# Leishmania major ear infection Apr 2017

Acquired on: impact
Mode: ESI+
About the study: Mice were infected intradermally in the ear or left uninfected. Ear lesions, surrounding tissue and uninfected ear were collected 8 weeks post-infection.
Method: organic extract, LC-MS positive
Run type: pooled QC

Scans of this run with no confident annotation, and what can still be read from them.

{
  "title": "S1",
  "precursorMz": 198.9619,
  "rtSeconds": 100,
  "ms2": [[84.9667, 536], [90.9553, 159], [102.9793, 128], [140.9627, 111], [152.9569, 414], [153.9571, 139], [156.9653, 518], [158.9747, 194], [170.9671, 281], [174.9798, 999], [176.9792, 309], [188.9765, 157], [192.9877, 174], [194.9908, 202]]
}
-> Reads as inorganic or metal-containing ion. A better scan would help confirm this.

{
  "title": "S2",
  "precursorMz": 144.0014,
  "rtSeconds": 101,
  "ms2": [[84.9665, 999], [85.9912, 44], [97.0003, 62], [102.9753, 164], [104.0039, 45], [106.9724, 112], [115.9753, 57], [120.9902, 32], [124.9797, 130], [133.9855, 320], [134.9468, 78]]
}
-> Reads as inorganic or metal-containing ion.

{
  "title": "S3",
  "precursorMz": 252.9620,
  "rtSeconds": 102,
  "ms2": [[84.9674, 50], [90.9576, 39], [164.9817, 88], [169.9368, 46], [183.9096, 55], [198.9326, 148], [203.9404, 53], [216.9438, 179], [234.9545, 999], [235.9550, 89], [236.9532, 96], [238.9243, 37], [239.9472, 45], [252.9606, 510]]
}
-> Reads as inorganic or metal-containing ion.

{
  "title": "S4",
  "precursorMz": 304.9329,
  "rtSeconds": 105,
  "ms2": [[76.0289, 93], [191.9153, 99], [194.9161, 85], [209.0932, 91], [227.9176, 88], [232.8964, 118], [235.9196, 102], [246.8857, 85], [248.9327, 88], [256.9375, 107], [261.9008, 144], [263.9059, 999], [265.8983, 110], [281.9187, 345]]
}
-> Reads as inorganic or metal-containing ion. A better scan would help confirm this.

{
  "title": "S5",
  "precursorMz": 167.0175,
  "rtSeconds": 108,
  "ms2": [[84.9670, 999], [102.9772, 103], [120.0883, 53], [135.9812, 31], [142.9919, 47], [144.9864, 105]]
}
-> Reads as inorganic or metal-containing ion.

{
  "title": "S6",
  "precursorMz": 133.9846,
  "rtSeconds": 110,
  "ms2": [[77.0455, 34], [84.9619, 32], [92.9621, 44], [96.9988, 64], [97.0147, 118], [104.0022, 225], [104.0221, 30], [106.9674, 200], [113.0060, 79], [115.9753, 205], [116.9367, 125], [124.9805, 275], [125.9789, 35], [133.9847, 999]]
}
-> Reads as inorganic or metal-containing ion.

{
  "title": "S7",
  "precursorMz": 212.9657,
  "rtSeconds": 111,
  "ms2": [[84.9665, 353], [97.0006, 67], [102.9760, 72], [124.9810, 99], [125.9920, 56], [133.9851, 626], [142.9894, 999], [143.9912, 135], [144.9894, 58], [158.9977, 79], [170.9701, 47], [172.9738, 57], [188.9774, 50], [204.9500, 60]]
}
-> Reads as inorganic or metal-containing ion.

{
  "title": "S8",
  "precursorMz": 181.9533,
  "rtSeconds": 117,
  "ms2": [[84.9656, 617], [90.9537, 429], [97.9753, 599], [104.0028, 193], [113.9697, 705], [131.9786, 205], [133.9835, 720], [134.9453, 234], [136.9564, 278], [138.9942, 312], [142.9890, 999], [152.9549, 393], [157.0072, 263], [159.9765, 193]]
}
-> Reads as inorganic or metal-containing ion.

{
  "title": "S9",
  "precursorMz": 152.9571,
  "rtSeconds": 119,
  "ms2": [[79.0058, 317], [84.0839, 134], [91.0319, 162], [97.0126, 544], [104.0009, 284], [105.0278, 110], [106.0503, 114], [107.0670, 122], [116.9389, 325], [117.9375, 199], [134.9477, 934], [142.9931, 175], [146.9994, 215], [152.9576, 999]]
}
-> Precursor loses H2O to 134.9477.

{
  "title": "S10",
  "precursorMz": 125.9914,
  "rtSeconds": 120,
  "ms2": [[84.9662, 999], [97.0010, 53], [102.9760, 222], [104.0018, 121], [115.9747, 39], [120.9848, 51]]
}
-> Reads as inorganic or metal-containing ion.

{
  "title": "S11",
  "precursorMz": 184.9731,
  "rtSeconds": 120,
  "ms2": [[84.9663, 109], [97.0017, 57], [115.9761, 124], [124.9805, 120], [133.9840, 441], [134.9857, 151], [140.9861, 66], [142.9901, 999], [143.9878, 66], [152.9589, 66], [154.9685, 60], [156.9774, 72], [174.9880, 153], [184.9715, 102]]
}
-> Reads as inorganic or metal-containing ion.

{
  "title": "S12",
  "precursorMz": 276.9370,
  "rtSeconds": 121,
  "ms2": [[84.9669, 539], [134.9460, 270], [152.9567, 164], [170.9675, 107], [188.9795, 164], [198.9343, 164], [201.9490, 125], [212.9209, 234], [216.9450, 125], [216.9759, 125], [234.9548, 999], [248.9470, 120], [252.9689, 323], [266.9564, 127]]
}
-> Reads as inorganic or metal-containing ion. A better scan would help confirm this.

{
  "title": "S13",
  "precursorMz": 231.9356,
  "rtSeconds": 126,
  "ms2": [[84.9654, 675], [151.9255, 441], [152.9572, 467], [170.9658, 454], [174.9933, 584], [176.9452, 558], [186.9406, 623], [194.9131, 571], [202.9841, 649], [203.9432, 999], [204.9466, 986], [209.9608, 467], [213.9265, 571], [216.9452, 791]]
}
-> Precursor loses H2O to 213.9265, CO to 203.9432.

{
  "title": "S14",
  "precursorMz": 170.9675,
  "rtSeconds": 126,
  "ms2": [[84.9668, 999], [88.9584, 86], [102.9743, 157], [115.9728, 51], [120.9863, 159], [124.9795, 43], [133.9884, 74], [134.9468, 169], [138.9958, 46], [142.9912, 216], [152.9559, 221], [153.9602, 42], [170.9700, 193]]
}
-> Reads as inorganic or metal-containing ion.

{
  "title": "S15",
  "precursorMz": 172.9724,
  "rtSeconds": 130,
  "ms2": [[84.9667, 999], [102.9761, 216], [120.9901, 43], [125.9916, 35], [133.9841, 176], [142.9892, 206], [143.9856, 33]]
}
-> Reads as inorganic or metal-containing ion.
